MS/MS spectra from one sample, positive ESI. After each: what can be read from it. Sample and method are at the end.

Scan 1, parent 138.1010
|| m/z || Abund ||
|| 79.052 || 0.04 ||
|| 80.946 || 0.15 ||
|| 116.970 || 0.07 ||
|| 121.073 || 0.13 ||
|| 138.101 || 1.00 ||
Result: Best ion formula, uncertain: C5H13N3Na+. A better scan would help confirm this. tR 13.8 min.

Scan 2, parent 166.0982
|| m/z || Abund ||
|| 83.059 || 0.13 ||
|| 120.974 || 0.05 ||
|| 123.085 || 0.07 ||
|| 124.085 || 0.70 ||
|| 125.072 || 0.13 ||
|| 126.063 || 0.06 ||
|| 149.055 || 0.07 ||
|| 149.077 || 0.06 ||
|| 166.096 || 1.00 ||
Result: Best ion formula, uncertain: C8H12N3O+. A better scan would help confirm this. tR 14.0 min.

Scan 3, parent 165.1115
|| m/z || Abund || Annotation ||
|| 80.948 || 0.18 ||  ||
|| 83.060 || 0.09 || C4H7N2+ ||
|| 110.070 || 0.09 || C5H8N3+ ||
|| 119.971 || 0.06 ||  ||
|| 124.087 || 0.25 || C6H10N3+ ||
|| 125.084 || 0.18 ||  ||
|| 148.086 || 0.29 || C8H10N3+ ||
|| 165.112 || 1.00 || C8H13N4+ (precursor) ||
Result: Best ion formula, uncertain: C8H13N4+. Estimated probability 0.82. tR 14.1 min.

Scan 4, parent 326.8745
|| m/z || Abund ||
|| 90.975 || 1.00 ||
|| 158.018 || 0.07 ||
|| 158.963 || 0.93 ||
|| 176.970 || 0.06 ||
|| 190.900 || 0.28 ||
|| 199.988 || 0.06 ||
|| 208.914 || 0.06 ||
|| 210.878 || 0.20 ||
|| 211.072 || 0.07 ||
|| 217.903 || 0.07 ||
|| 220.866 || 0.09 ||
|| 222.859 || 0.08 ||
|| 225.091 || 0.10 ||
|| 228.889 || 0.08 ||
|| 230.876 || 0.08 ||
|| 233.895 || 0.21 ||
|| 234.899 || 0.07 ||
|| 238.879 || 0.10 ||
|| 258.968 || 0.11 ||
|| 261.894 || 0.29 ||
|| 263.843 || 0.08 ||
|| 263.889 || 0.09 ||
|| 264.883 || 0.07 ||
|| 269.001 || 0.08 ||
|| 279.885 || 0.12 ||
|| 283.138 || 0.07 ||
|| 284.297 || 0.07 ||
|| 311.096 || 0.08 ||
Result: Reads as inorganic or metal-containing ion. A better scan would help confirm this. Estimated probability 0.74. tR 14.3 min.

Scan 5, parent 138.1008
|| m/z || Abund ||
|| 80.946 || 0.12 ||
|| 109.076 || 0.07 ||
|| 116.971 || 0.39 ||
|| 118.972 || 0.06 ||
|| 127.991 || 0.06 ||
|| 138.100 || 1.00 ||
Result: Best ion formula, uncertain: C5H13N3Na+. A better scan would help confirm this. tR 13.7 min.

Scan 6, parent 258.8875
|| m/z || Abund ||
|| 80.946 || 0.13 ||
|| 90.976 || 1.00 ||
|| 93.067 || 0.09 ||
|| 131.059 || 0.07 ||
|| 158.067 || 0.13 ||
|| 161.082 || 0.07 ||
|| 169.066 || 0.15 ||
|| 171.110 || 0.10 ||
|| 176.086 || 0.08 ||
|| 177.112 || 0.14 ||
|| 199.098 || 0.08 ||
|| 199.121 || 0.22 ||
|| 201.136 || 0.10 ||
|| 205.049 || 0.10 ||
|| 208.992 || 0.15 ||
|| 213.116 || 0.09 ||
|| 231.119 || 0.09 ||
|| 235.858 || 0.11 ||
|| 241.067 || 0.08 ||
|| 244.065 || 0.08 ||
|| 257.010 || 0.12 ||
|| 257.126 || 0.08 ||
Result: Probably not a sample metabolite as such: salt cluster ion, CH5O4Cl2Na3K+. A better scan would help confirm this. Estimated probability 0.94. tR 14.1 min.

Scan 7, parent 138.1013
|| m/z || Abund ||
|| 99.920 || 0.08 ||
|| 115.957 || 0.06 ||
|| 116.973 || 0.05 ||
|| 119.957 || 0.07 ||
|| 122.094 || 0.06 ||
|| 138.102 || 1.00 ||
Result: Best ion formula, uncertain: C7H12N3+. A better scan would help confirm this. tR 13.8 min.

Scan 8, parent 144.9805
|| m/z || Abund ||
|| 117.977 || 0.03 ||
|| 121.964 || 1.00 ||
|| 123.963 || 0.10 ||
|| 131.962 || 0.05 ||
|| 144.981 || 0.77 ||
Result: Reads as inorganic or metal-containing ion. Estimated probability 0.80. tR 13.9 min.

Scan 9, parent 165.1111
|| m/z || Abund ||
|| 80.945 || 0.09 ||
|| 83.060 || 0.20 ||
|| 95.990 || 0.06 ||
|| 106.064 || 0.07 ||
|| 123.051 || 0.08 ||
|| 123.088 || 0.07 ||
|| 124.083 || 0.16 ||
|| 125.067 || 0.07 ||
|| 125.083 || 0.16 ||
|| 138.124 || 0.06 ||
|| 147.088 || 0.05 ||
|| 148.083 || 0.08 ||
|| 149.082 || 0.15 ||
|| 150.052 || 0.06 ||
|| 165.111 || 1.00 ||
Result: Best ion formula, uncertain: C6H14N4Na+. This spectrum alone may not be enough to confirm it. tR 14.3 min.

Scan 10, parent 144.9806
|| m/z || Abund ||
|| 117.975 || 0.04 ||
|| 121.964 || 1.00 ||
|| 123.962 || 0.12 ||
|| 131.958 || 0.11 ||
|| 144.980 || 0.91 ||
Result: Reads as inorganic or metal-containing ion. Estimated probability 0.80. tR 13.8 min.

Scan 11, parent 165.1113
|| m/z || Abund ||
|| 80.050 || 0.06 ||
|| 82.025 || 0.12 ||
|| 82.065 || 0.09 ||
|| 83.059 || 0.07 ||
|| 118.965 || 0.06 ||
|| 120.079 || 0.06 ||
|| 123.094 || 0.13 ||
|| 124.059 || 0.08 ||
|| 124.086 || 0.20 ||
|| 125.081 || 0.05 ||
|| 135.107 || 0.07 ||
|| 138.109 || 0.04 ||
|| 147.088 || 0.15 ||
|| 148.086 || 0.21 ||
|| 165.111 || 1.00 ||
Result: Best ion formula, uncertain: C6H14N4Na+. This spectrum alone may not be enough to confirm it. tR 14.2 min.

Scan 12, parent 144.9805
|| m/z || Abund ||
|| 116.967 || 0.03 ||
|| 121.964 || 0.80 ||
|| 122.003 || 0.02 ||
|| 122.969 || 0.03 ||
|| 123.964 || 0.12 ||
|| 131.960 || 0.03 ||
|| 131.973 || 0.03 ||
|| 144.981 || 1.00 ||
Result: Reads as inorganic or metal-containing ion. Estimated probability 0.80. tR 13.9 min.

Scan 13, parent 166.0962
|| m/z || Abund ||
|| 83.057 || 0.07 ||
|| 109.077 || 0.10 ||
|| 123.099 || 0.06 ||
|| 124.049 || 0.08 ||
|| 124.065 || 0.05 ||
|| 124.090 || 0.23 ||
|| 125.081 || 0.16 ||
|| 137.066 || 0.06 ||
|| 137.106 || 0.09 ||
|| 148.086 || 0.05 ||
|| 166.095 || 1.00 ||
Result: Neutral losses: H2O to 148.086, C3H6 to 124.049. No confident formula. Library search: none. tR 14.1 min.

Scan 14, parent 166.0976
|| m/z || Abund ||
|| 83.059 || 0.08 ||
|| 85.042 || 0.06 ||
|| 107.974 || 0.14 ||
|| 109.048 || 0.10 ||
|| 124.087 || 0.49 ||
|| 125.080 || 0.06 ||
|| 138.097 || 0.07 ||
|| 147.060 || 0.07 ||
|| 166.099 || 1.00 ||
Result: Neutral losses: C2H2O to 124.087. No confident formula. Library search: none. tR 14.0 min.

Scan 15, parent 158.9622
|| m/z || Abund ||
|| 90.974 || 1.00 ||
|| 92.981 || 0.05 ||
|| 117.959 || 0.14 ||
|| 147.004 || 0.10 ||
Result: Reads as inorganic or metal-containing ion. Estimated probability 0.80. tR 14.2 min.

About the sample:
Organism or sample type: Citrus sinensis
Acquired on: maXis 4G
Preparation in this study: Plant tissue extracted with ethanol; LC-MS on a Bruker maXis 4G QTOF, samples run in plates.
Strain: Temple
Hlb disease rating: 4
Material: Roots
Genotype: rootstock: Cleopatra Mandarin
Project: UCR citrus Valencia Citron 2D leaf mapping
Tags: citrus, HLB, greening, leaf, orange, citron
